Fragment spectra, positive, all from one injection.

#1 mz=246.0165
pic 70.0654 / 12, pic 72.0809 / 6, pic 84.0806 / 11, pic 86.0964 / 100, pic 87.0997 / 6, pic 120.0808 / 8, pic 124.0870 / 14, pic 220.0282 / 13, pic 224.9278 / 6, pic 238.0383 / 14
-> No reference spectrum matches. Formula: undetermined. By mass alone: 70.0654 C4H8N+. RT = 120 s

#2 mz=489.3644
pic 70.0654 / 87 [C4H8N+], pic 84.0809 / 13 [C5H10N+], pic 86.0965 / 22 [C5H12N+], pic 87.0553 / 16 [C3H7N2O+], pic 116.0708 / 8 [C5H10NO2+], pic 129.1023 / 13 [C6H13N2O+], pic 130.0651 / 16 [C9H8N+], pic 159.0915 / 9 [C10H11N2+], pic 170.0964 / 8 [C12H12N+], pic 203.1028 / 100 [C8H15N2O4+]
-> The ion is C24H49N4O6+. A better scan would help confirm this. RT = 125 s.
Ranked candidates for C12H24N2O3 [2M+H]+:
  H-Leu-Ile-OH, CCC(C)C(NC(=O)C(N)CC(C)C)C(=O)O (24%)
  Leucylleucine, CC(C)CC(N)C(=O)NC(CC(C)C)C(=O)O (12%)
  Isoleucylisoleucine, CCC(C)C(N)C(=O)NC(C(=O)O)C(C)CC (10%)
  H-Ile-Leu-OH, CCC(C)C(N)C(=O)NC(CC(C)C)C(=O)O (8%)
  other (46%)

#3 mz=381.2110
pic 70.0653 / 17 [C4H8N+], pic 72.0809 / 18 [C4H10N+], pic 84.0808 / 25 [C5H10N+], pic 86.0964 / 29 [C5H12N+], pic 110.0713 / 85 [C5H8N3+], pic 169.0586 / 18 [C5H10N2NaO3+], pic 223.1551 / 37, pic 251.1498 / 39 [C12H19N4O2+ (C4H11NaO3 lost)], pic 282.1422 / 70 [C11H21N3NaO4+ (C5H9NO lost)], pic 381.2104 / 100 [precursor]
-> C16H30N4NaO5+; most likely C16H30N4O5 as [M+Na]+. No structure assigned. RT = 126 s.
Ranked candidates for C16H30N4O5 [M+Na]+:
  Ile-Gln-Val, CCC(C)C(N)C(=O)NC(CCC(N)=O)C(=O)NC(C(=O)O)C(C)C (14%)
  Leu-Gln-Val, CC(C)CC(N)C(=O)NC(CCC(N)=O)C(=O)NC(C(=O)O)C(C)C (3%)
  other (83%)

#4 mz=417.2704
pic 70.0653 / 8 [C4H8N+], pic 72.0810 / 26 [C4H10N+], pic 74.0603 / 6 [C3H8NO+], pic 84.0807 / 7 [C5H10N+], pic 86.0965 / 100 [C5H12N+], pic 187.0716 / 5 [C7H11N2O4+], pic 201.1237 / 10 [C9H17N2O3+], pic 229.1182 / 6 [C10H17N2O4+ (C9H20N2O2 lost)], pic 231.1701 / 10 [C11H23N2O3+ (C8H14N2O3 lost)], pic 298.1221 / 10
-> C19H37N4O6+; most likely C19H36N4O6 as [M+H]+. No structure assigned. RT = 132 s

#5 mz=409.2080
pic 70.0654 / 28 [C4H8N+], pic 84.0808 / 20 [C5H10N+], pic 86.0964 / 86 [C5H12N+], pic 120.0809 / 18 [C8H10N+], pic 136.0761 / 18 [C8H10NO+], pic 141.1024 / 11 [C7H13N2O+], pic 155.1179 / 23 [C8H15N2O+], pic 183.1130 / 29 [C9H15N2O2+], pic 200.1396 / 100 [C9H18N3O2+], pic 228.1341 / 16 [C10H18N3O3+ (C9H11NO3 lost)]
-> Tentatively Asn-Ile-Tyr, CCC(C)C(NC(=O)C(N)CC(N)=O)C(=O)NC(Cc1ccc(O)cc1)C(=O)O or a related isomer (C19H28N4O6, [M+H]+). RT = 135 s.
Ranked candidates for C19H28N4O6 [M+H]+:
  Asn-Ile-Tyr, CCC(C)C(NC(=O)C(N)CC(N)=O)C(=O)NC(Cc1ccc(O)cc1)C(=O)O (18%)
  Asn-Leu-Tyr, CC(C)CC(NC(=O)C(N)CC(N)=O)C(=O)NC(Cc1ccc(O)cc1)C(=O)O (4%)
  Ile-Asn-Tyr, CCC(C)C(N)C(=O)NC(CC(N)=O)C(=O)NC(Cc1ccc(O)cc1)C(=O)O (4%)
  other (74%)

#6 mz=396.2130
pic 70.0654 / 39 [C4H8N+], pic 84.0809 / 33 [C5H10N+], pic 86.0965 / 100 [C5H12N+], pic 116.0709 / 18 [C5H10NO2+], pic 120.0810 / 32 [C8H10N+], pic 128.1072 / 22 [C7H14NO+], pic 129.1024 / 26 [C6H13N2O+], pic 136.0759 / 25 [C8H10NO+], pic 187.1443 / 22 [C9H19N2O2+], pic 296.1582 / 19
-> C19H30N3O6+; most likely C19H29N3O6 as [M+H]+. No structure assigned. RT = 135 s

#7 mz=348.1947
pic 70.0653 / 29 [C4H8N+], pic 72.0810 / 28 [C4H10N+], pic 84.0808 / 20 [C5H10N+], pic 86.0965 / 100 [C5H12N+], pic 104.0528 / 17 [C4H10NS+], pic 120.0809 / 88 [C8H10N+], pic 158.1000 / 22 [C8H16NS+ (C7H14N2O4 lost)], pic 203.1213 / 34 [C9H19N2OS+ (C6H11NO3 lost)], pic 233.1647 / 77 [C14H21N2O+ (CH9NO3S lost)], pic 261.1595 / 19 [C15H21N2O2+ (H9NO2S lost)]
-> Best ion formula, uncertain: C15H30N3O4S+. RT = 138 s

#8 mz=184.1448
pic 84.9597 / 46, pic 100.1121 / 10 [C6H14N+ (C3H4N2O lost)], pic 110.0601 / 13 [C6H8NO+ (C3H10N2 lost)], pic 113.9638 / 11, pic 114.1278 / 43 [C7H16N+ (C2H2N2O lost)], pic 124.0758 / 75 [C7H10NO+ (C2H8N2 lost)], pic 138.0915 / 22 [C8H12NO+ (CH6N2 lost)], pic 156.1495 / 10 [C8H18N3+ (CO lost)], pic 166.0863 / 22, pic 184.1446 / 100 [precursor]
-> Best ion formula, uncertain: C9H18N3O+. This spectrum alone may not be enough to confirm it. RT = 146 s.
Ranked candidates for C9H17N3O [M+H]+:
  CCCCCC1C(=O)N=C(N)N1C (in silico) (10%)
  other (90%)

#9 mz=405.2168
pic 70.0654 / 13 [C4H8N+], pic 72.0810 / 100 [C4H10N+], pic 84.0809 / 13 [C5H10N+], pic 86.0965 / 19 [C5H12N+], pic 113.0710 / 59 [C5H9N2O+], pic 120.0809 / 13 [C8H10N+], pic 161.0742 / 40 [C6H13N2OS+], pic 189.0694 / 39, pic 214.0475 / 87, pic 217.1546 / 27 [C10H21N2O3+ (C7H12N2O2S lost)]
-> Best ion formula, uncertain: C17H33N4O5S+. RT = 147 s.
Ranked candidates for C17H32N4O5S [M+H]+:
  CSCCC(NC(=O)CN)C(=O)NC(C(=O)NC(C(=O)O)C(C)C)C(C)C (32%)
  CSCCC(N)C(=O)NCC(=O)NC(C(=O)NC(C(=O)O)C(C)C)C(C)C (in silico) (3%)
  other (65%)

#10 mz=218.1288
pic 91.0541 / 5 [C7H7+ (C5H9N3O lost)], pic 95.0856 / 7 [C7H11+ (C5H5N3O lost)], pic 134.0967 / 12 [C9H12N+ (C3H4N2O lost)], pic 148.1122 / 70 [C10H14N+ (C2H2N2O lost)], pic 149.1156 / 10, pic 160.0757 / 10 [C10H10NO+ (C2H6N2 lost)], pic 165.0911 / 10, pic 176.9723 / 8, pic 202.0863 / 11, pic 218.1287 / 100 [precursor]
-> Best ion formula, uncertain: C12H16N3O+. RT = 152 s

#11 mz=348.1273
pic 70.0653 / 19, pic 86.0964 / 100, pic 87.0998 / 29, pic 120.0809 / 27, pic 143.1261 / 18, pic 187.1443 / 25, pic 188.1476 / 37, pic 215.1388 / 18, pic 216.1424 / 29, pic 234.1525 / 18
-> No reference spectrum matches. Formula: undetermined. By mass alone: 120.0809 C8H10N+, 86.0964 C5H12N+, 70.0653 C4H8N+. Often a marker: 120.0809 (phenylalanine immonium), 86.0964 (leucine or isoleucine immonium), 70.0653 (proline immonium); isomers are possible. RT = 157 s

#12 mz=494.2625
pic 70.0654 / 20 [C4H8N+], pic 72.0810 / 30 [C4H10N+], pic 84.0809 / 19 [C5H10N+], pic 86.0964 / 47 [C5H12N+], pic 110.0715 / 15 [C5H8N3+], pic 120.0809 / 27 [C8H10N+], pic 136.0759 / 32 [C8H10NO+], pic 173.1289 / 15 [C8H17N2O2+], pic 215.1394 / 15 [C10H19N2O3+], pic 494.2622 / 100 [precursor]
-> C26H37N3NaO5+; most likely C26H37N3O5 as [M+Na]+. No structure assigned. Likely class: Phenols. This ion alone may not settle the call. RT = 160 s

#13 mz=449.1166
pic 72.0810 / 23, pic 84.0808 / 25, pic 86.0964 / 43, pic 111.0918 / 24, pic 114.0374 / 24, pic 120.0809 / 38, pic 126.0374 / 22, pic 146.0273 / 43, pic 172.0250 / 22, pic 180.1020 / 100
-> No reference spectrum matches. Formula: undetermined. By mass alone: 120.0809 C8H10N+, 111.0918 C6H11N2+, 86.0964 C5H12N+, 84.0808 C5H10N+, 72.0810 C4H10N+. Often a marker: 120.0809 (phenylalanine immonium), 86.0964 (leucine or isoleucine immonium), 84.0808 (lysine or pipecolate immonium); isomers are possible. RT = 168 s

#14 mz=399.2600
pic 72.0810 / 81 [C4H10N+], pic 86.0964 / 17 [C5H12N+], pic 107.0491 / 25 [C7H7O+], pic 123.0441 / 22 [C7H7O2+], pic 149.0598 / 9 [C9H9O2+], pic 165.0546 / 16 [C9H9O3+], pic 220.1331 / 100 [C13H18NO2+ (C6H17N3O3 lost)], pic 236.1279 / 93 [C13H18NO3+ (C6H17N3O2 lost)], pic 237.1595 / 69 [C13H21N2O2+ (C6H14N2O3 lost)], pic 253.1544 / 68 [C13H21N2O3+ (C6H14N2O2 lost)]
-> C19H35N4O5+; most likely C19H34N4O5 as [M+H]+. No structure assigned. A better scan would help confirm this. RT = 169 s.
Ranked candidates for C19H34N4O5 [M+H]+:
  CCC(C)C(NC(=O)CN)C(=O)NC(C(=O)N1CCCC1C(=O)O)C(C)CC (in silico) (6%)
  CCC(C)C(NC(=O)CN)C(=O)NC(CC(C)C)C(=O)N1CCCC1C(=O)O (in silico) (6%)
  other (88%)

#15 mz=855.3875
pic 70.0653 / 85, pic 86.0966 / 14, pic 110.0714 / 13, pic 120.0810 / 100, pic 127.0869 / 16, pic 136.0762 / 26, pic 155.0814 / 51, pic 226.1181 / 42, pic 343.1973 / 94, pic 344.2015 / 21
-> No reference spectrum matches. Formula: undetermined. By mass alone: 155.0814 C7H11N2O2+, 136.0762 C8H10NO+, 127.0869 C6H11N2O+, 120.0810 C8H10N+, 110.0714 C5H8N3+, 86.0966 C5H12N+, 70.0653 C4H8N+. Often a marker: 136.0762 (tyrosine immonium), 120.0810 (phenylalanine immonium), 70.0653 (proline immonium); isomers are possible. RT = 170 s

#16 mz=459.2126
pic 70.0654 / 15 [C4H8N+], pic 72.0810 / 30 [C4H10N+], pic 86.0964 / 100 [C5H12N+], pic 159.0917 / 18 [C10H11N2+], pic 199.1807 / 12 [C11H23N2O+], pic 201.1236 / 45 [C9H17N2O3+], pic 229.1180 / 20 [C10H17N2O4+], pic 231.1705 / 13 [C11H23N2O3+], pic 371.1122 / 20 [C20H19O7+ (C4H12N2 lost)], pic 459.2132 / 10 [precursor]
-> Best ion formula, uncertain: C24H31N2O7+. RT = 172 s

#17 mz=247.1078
pic 86.0964 / 24, pic 109.0648 / 20 [C7H9O+ (C6H6N2O2 lost)], pic 124.0872 / 43, pic 130.0653 / 35 [C9H8N+ (C4H7NO3 lost)], pic 146.0602 / 26 [C9H8NO+ (C4H7NO2 lost)], pic 159.0916 / 74 [C10H11N2+ (C3H4O3 lost)], pic 188.0707 / 100 [C11H10NO2+ (C2H5NO lost)], pic 201.1024 / 64 [C12H13N2O+ (CH2O2 lost)], pic 210.1488 / 26, pic 228.1597 / 55
-> [M+CH3CN+H]+ of C11H11NO3; best candidate, uncertain: Indolelactic acid, O=C(O)C(O)Cc1c[nH]c2ccccc12. This ion alone may not settle the call. RT = 172 s

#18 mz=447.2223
pic 70.0654 / 17 [C4H8N+], pic 72.0810 / 11 [C4H10N+], pic 86.0965 / 100 [C5H12N+], pic 127.0866 / 31 [C6H11N2O+], pic 159.0917 / 17 [C10H11N2+], pic 175.0901 / 28, pic 188.0706 / 10 [C11H10NO2+], pic 203.0853 / 25 [C16H11+], pic 245.1859 / 17 [C12H25N2O3+], pic 275.0550 / 9 [C14H11O6+ (C8H20N4 lost)]
-> C22H31N4O6+; most likely C22H30N4O6 as [M+H]+. No structure assigned. A better scan would help confirm this. RT = 174 s

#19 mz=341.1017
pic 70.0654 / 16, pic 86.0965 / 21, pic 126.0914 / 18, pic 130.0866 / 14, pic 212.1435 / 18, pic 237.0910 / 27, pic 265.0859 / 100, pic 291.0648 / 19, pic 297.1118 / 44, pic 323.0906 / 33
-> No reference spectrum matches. Formula: undetermined. Neutral losses: H2O to 323.0906, CO2 to 297.1118. By mass alone: 130.0866 C6H12NO2+, 126.0914 C7H12NO+, 86.0965 C5H12N+, 70.0654 C4H8N+. Often a marker: 86.0965 (leucine or isoleucine immonium), 70.0654 (proline immonium); isomers are possible. RT = 175 s

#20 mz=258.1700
pic 70.0654 / 23 [C4H8N+ (C9H16O4 lost)], pic 83.0856 / 8 [C6H11+ (C7H13NO4 lost)], pic 86.0964 / 100 [C5H12N+ (C8H12O4 lost)], pic 116.0707 / 44 [C5H10NO2+ (C8H14O2 lost)], pic 146.1176 / 35 [C7H16NO2+ (C6H8O2 lost)], pic 172.0756 / 37, pic 189.1023 / 16, pic 217.0976 / 13, pic 223.1331 / 9 [C13H19O3+ (H2O + NH3 lost)], pic 258.1698 / 15 [precursor]
-> C13H24NO4+; most likely C13H23NO4 as [M+H]+. No structure assigned. RT = 176 s

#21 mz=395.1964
pic 84.0808 / 25 [C5H10N+], pic 91.8913 / 19, pic 100.0757 / 46 [C5H10NO+], pic 120.0807 / 21 [C8H10N+], pic 124.0759 / 23 [C7H10NO+], pic 171.1492 / 27 [C9H19N2O+], pic 177.0547 / 27 [C10H9O3+], pic 208.1698 / 20 [C13H22NO+ (C10H5NO3 lost)], pic 271.1200 / 100 [C16H17NO3+•], pic 272.1278 / 41 [C16H18NO3+ (C7H9NO lost)]
-> C23H27N2O4+; most likely C23H26N2O4 as [M+H]+. No structure assigned. RT = 177 s

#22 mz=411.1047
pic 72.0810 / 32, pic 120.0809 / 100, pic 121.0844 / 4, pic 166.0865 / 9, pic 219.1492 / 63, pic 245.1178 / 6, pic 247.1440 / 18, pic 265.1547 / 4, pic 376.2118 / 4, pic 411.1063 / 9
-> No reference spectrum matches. Ranked ion formulas (unconfirmed): C18H23N2O5S2+ 0.20. By mass alone: 120.0809 C8H10N+, 72.0810 C4H10N+. Often a marker: 120.0809 (phenylalanine immonium); isomers are possible. RT = 184 s

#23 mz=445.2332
pic 72.0810 / 61 [C4H10N+], pic 86.0965 / 14 [C5H12N+], pic 137.0600 / 51 [C8H9O2+], pic 180.0483 / 18, pic 198.0585 / 20, pic 250.1437 / 100 [C14H20NO3+ (C10H13NO3 lost)], pic 251.1475 / 16, pic 267.1703 / 74 [C14H23N2O3+ (C10H10O3 lost)], pic 268.1738 / 14, pic 445.2331 / 17 [precursor]
-> [M+H]+ of C24H32N2O6; best candidate, uncertain: JBIR-94, COc1cc(CCC(=O)NCCCCNC(=O)CCc2ccc(O)c(OC)c2)ccc1O. Likely class: Phenols. RT = 186 s.
Ranked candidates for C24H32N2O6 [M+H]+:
  JBIR-94, COc1cc(CCC(=O)NCCCCNC(=O)CCc2ccc(O)c(OC)c2)ccc1O (67%)
  other (33%)

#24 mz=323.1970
pic 72.0810 / 6 [C4H10N+], pic 108.0808 / 57 [C7H10N+], pic 138.0916 / 8 [C8H12NO+ (C9H15NO3 lost)], pic 156.1018 / 8 [C8H14NO2+ (C9H13NO2 lost)], pic 166.0863 / 17 [C9H12NO2+ (C8H15NO2 lost)], pic 168.1020 / 100 [C9H14NO2+ (C8H13NO2 lost)], pic 169.1051 / 10, pic 180.1020 / 47 [C10H14NO2+ (C7H13NO2 lost)], pic 245.1648 / 8 [C15H21N2O+ (C2H6O3 lost)], pic 305.1857 / 15 [C17H25N2O3+ (H2O lost)]
-> Best ion formula, uncertain: C17H27N2O4+. RT = 188 s

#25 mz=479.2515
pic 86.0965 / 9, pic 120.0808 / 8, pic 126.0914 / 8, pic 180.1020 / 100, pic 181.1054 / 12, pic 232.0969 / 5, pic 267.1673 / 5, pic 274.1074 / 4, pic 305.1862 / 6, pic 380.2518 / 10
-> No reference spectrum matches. Formula: undetermined. By mass alone: 126.0914 C7H12NO+, 120.0808 C8H10N+, 86.0965 C5H12N+. RT = 190 s

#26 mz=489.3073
pic 70.0654 / 72 [C4H8N+], pic 86.0964 / 35 [C5H12N+], pic 120.0809 / 33 [C8H10N+], pic 177.0548 / 20 [C10H9O3+], pic 183.1496 / 8 [C10H19N2O+], pic 229.1545 / 100 [C11H21N2O3+], pic 230.1576 / 9, pic 233.1647 / 11 [C14H21N2O+], pic 267.1698 / 7 [C14H23N2O3+], pic 279.1705 / 10 [C15H23N2O3+]
-> C26H41N4O5+; most likely C26H40N4O5 as [M+H]+. No structure assigned. RT = 195 s

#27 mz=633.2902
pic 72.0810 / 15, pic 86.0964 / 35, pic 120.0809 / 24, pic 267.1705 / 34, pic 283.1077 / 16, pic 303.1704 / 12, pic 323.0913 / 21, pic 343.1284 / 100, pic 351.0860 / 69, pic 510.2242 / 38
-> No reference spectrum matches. Formula: undetermined. By mass alone: 120.0809 C8H10N+, 86.0964 C5H12N+, 72.0810 C4H10N+. Often a marker: 120.0809 (phenylalanine immonium), 86.0964 (leucine or isoleucine immonium); isomers are possible. RT = 200 s

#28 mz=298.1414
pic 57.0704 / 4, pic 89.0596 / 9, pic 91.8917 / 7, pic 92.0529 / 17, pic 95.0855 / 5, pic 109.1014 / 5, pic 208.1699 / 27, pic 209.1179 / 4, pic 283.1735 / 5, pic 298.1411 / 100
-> The ion is C16H21NNaO3+. This ion alone may not settle the call. RT = 215 s

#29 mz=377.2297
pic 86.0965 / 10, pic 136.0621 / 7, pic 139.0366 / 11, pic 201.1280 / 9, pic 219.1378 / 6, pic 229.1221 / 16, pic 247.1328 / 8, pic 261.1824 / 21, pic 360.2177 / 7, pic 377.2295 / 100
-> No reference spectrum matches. Ranked ion formulas (unconfirmed): C18H29N6O3+ 0.70. The first would be C18H28N6O3 as [M+H]+. Assuming C18H29N6O3+: fragment formulas: 261.1824 C13H21N6+, 219.1378 C14H19O2+, 201.1280 C14H17O+, 136.0621 C5H6N5+, 86.0965 C5H12N+. RT = 222 s

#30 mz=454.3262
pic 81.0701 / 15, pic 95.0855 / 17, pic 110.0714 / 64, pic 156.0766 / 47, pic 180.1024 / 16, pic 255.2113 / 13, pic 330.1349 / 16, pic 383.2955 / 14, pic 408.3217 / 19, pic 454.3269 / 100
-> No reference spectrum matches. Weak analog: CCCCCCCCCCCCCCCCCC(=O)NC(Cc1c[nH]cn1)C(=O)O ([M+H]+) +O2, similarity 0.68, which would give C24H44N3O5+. Ranked ion formulas (unconfirmed): C24H44N3O5+ 0.24. Neutral losses: CH2O2 to 408.3217. By mass alone: 156.0766 C6H10N3O2+, 110.0714 C5H8N3+, 95.0855 C7H11+, 81.0701 C6H9+. Often a marker: 110.0714 (histidine immonium); isomers are possible. RT = 222 s

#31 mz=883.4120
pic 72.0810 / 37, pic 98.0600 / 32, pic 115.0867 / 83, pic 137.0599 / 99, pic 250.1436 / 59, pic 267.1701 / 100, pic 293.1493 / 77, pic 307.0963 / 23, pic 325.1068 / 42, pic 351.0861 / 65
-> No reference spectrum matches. Formula: undetermined. By mass alone: 137.0599 C8H9O2+, 115.0867 C5H11N2O+, 98.0600 C5H8NO+, 72.0810 C4H10N+. RT = 225 s

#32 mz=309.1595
pic 69.0702 / 4 [C5H9+], pic 81.0701 / 4, pic 91.8912 / 9, pic 107.0491 / 7 [C7H7O+], pic 109.1010 / 3, pic 121.1011 / 3, pic 123.0804 / 3, pic 144.0809 / 100 [C10H10N+ (C9H11NO2 lost)], pic 145.0843 / 13, pic 166.0862 / 4 [C9H12NO2+ (C10H9N lost)]
-> Best ion formula, uncertain: C19H21N2O2+. RT = 228 s

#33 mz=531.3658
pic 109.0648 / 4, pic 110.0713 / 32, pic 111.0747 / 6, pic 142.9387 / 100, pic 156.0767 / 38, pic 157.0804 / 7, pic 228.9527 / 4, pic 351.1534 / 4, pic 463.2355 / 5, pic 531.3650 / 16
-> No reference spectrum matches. Formula: undetermined. By mass alone: 156.0767 C6H10N3O2+, 110.0713 C5H8N3+. Often a marker: 110.0713 (histidine immonium); isomers are possible. RT = 229 s

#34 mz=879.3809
pic 72.0810 / 9 [C4H10N+], pic 91.8903 / 5, pic 145.0286 / 25 [C9H5O2+], pic 177.0547 / 100 [C10H9O3+], pic 178.0581 / 11, pic 248.1284 / 4, pic 308.0669 / 9 [C16H10N3O4+], pic 351.0862 / 12 [C20H15O6+], pic 422.1603 / 7 [C24H24NO6+], pic 439.1859 / 8 [C24H27N2O6+]
-> Best ion formula, uncertain: C48H55N4O12+. RT = 234 s

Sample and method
Source: Homo sapiens
Mass spectrometer: Q Exactive
Preparation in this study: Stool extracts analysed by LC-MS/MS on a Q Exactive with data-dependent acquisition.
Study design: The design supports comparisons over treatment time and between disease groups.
Time: week 3
Material: feces
Clinical group: Crohn's disease
Dataset: Untargeted Metabolomics Samples UCSD
